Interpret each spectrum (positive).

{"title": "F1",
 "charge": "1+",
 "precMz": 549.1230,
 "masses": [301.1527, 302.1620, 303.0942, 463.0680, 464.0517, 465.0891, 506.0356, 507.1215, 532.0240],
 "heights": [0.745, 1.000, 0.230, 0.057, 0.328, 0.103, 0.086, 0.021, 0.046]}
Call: Best ion formula, uncertain: C25H25O14+. A better scan would help confirm this. Some main peaks are unassigned, so the spectrum may be mixed. Observed at 3084 s. Collision energy 35.

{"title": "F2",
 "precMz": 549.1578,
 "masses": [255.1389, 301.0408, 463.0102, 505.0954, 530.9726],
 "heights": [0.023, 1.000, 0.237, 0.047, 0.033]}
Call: Tentative formulas, best first: C24H30NaO13+ (score 0.64, explains 69%). If right, neutral C24H30O13, [M+Na]+. Under C24H30NaO13+: fragments: 505.0954 C21H22NaO13+, 301.0408 C8H13O12+. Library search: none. The spectrum may be mixed. Observed at 3085 s. Collision energy 35.

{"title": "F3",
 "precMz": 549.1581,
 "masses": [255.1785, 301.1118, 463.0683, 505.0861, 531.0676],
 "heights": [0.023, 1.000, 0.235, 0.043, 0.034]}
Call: Tentative formulas, best first: C30H29O8S+ (score 0.09, explains 54%). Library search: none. The spectrum may be mixed. Observed at 3086 s. Collision energy 35.

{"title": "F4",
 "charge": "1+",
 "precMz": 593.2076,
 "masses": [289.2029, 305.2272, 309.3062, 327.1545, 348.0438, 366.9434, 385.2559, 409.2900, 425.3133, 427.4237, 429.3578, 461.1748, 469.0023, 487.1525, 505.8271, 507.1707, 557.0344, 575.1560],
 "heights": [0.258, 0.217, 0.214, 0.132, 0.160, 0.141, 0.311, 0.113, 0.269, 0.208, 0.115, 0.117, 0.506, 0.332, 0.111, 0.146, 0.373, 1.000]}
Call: Best ion formula, uncertain: C25H37O16+. Another ion of the same compound would help confirm this. Some main peaks are unassigned, so the spectrum may be mixed. Observed at 3087 s. Collision energy 35.

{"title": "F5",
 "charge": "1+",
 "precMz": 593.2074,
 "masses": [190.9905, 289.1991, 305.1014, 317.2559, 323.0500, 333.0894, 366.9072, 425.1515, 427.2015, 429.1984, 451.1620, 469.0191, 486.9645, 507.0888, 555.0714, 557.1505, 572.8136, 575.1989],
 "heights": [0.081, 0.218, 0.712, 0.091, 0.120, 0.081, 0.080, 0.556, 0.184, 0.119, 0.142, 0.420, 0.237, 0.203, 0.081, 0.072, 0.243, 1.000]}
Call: Best ion formula, uncertain: C25H37O16+. Another ion of the same compound would help confirm this. (p = 0.50). Observed at 3088 s. Collision energy 35.
Peak formulas, by exact mass: 305.1014: C16H17O6+; 425.1515: C13H29O15+; 429.1984: C17H33O12+; 451.1620: C22H27O10+; 575.1989: C25H35O15+ loss of H2O

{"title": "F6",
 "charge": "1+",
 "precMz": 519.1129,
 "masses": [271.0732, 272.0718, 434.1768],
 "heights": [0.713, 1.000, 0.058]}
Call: Tentative formulas, best first: C32H18F3N2S+ (score 0.20, explains 85%). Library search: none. Observed at 3089 s. Collision energy 35.

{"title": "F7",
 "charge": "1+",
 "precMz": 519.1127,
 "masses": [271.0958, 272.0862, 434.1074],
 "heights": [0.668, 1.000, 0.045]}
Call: Tentative formulas, best first: C16H27N2O15S+ (score 0.10, explains 100%). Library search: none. Observed at 3093 s. Collision energy 35.

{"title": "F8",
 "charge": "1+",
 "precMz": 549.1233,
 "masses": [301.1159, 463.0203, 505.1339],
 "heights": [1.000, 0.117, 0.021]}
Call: Best ion formula, uncertain: C25H25O14+. A better scan would help confirm this. Observed at 3096 s. Collision energy 35.

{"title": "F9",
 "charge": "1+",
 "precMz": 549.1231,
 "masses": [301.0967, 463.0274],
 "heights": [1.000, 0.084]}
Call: Best ion formula, uncertain: C25H25O14+. A better scan would help confirm this. Some main peaks are unassigned, so the spectrum may be mixed. Observed at 3098 s. Collision energy 35.

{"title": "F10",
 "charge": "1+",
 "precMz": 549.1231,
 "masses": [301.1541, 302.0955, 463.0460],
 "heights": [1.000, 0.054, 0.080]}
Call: Best ion formula, uncertain: C25H25O14+. A better scan would help confirm this. Some main peaks are unassigned, so the spectrum may be mixed. Observed at 3099 s. Collision energy 35.

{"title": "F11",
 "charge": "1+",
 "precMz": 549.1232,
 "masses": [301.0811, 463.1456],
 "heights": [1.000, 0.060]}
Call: Best ion formula, uncertain: C25H25O14+. A better scan would help confirm this. Some main peaks are unassigned, so the spectrum may be mixed. Observed at 3100 s. Collision energy 35.

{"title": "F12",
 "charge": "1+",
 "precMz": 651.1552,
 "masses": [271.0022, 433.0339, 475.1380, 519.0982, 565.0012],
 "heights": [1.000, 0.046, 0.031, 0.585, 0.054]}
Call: Ion formula C29H31O17+; adduct and structure open. A better scan would help confirm this. (p = 0.98). Observed at 3102 s. Collision energy 35.
Peak formulas, by exact mass: 519.0982: C20H23O16+

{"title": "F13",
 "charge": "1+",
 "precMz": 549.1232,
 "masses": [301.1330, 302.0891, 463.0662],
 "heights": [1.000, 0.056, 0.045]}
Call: Best ion formula, uncertain: C25H25O14+. A better scan would help confirm this. Some main peaks are unassigned, so the spectrum may be mixed. Observed at 3102 s. Collision energy 35.

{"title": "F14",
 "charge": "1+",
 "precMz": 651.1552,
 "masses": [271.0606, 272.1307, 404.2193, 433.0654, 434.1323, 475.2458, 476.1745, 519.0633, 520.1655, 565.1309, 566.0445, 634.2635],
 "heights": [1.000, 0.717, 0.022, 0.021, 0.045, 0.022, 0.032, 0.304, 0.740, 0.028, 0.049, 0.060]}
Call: Ion formula C29H31O17+; adduct and structure open. A better scan would help confirm this. Some main peaks are unassigned, so the spectrum may be mixed. Observed at 3103 s. Collision energy 35.

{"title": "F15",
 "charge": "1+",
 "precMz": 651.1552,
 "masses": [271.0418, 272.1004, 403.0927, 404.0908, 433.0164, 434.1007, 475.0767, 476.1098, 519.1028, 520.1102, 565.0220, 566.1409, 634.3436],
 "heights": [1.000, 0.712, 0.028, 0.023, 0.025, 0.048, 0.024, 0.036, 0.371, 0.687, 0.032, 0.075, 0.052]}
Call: Ion formula C29H31O17+; adduct and structure open. A better scan would help confirm this. Some main peaks are unassigned, so the spectrum may be mixed. Observed at 3105 s. Collision energy 35.

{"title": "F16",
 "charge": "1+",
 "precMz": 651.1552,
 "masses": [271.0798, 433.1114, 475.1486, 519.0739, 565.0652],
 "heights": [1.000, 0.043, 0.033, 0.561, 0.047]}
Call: Ion formula C29H31O17+; adduct and structure open. A better scan would help confirm this. Observed at 3106 s. Collision energy 35.

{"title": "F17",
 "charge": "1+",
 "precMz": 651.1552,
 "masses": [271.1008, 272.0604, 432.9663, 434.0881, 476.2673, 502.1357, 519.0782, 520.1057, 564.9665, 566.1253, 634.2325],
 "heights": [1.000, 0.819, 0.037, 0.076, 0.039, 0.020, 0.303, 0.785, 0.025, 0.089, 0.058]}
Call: Ion formula C29H31O17+; adduct and structure open. A better scan would help confirm this. Observed at 3106 s. Collision energy 35.

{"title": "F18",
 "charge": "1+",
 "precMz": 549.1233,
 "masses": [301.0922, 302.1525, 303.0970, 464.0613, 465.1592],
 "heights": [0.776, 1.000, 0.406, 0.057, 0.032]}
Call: Best ion formula, uncertain: C25H25O14+. A better scan would help confirm this. Observed at 3107 s. Collision energy 35.

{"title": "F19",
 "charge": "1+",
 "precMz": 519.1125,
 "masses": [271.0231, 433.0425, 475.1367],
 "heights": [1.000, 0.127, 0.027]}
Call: Best ion formula, uncertain: C24H23O13+. A better scan would help confirm this. (p = 0.77). Observed at 3108 s. Collision energy 35.
Possible structures (probability): 0.10 Malonylgenistin, O=C(O)CC(=O)OCC1OC(Oc2cc(O)c3c(=O)c(-c4ccc(O)cc4)coc3c2)C(O)C(O)C1O as [M+H]+; 0.07 Pelargonidin 3-O-(6-O-malonyl-glucoside), O=C(O)CC(=O)OCC1OC(Oc2cc3c(O)cc(O)cc3[o+]c2-c2ccc(O)cc2)C(O)C(O)C1O as [M]+; 0.06 O=C(O)CC(=O)OCC1OC(Oc2cc(O)c3c(=O)cc(-c4ccc(O)cc4)oc3c2)C(O)C(O)C1O as [M+H]+; 0.77 not listed

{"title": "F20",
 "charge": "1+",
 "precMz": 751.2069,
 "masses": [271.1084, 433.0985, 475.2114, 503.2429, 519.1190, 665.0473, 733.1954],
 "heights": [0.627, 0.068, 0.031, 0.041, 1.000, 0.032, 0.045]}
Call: Tentative formulas, best first: C38H41O12P2+ (score 0.38, explains 88%); C43H37NaO9P+ (score 0.09, explains 88%). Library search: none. Observed at 3110 s. Collision energy 35.

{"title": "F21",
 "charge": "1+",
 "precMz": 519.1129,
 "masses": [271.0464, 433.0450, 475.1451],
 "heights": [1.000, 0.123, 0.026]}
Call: Best ion formula, uncertain: C24H23O13+. A better scan would help confirm this. Observed at 3110 s. Collision energy 35.

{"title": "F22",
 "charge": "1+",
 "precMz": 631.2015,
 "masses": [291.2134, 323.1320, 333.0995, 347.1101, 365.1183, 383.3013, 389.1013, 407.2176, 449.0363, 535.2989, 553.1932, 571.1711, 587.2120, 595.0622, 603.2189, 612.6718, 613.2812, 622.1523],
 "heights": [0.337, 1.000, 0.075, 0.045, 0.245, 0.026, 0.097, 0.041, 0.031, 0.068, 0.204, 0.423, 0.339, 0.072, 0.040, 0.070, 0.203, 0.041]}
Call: Best ion formula, uncertain: C31H35O14+. Observed at 3111 s. Collision energy 35.

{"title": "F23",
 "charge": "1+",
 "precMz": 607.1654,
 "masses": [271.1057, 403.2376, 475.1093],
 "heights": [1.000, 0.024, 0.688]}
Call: Best ion formula, uncertain: C28H31O15+. A better scan would help confirm this. Some main peaks are unassigned, so the spectrum may be mixed. Observed at 3113 s. Collision energy 35.

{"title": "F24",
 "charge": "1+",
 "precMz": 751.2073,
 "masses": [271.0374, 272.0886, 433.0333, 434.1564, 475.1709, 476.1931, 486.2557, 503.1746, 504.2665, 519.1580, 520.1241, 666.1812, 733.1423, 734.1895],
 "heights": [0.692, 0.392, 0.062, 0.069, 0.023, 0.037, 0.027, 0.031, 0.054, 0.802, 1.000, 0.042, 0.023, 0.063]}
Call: Tentative formulas, best first: C28H40N4O18P+ (score 0.10, explains 93%). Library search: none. Observed at 3113 s. Collision energy 35.

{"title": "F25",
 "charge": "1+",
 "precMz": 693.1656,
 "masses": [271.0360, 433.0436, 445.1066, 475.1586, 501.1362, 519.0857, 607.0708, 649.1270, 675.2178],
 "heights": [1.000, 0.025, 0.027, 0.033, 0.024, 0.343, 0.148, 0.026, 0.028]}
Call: Tentative formulas, best first: C30H30N4NaO14+ (score 0.08, explains 88%). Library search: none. Observed at 3113 s. Collision energy 35.

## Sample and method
Listed for the study as a whole: Petroselinum crispum, blank sample
Instrument: LTQ-FT (Thermo Fisher Scientific)
Sample metadata: tissue: shoot; organism: Petroselinum crispum; cultivar: Paramount; treatment: greenhouse grown, 15N labeled
Study: LC-MS analysis of parsley
Accession: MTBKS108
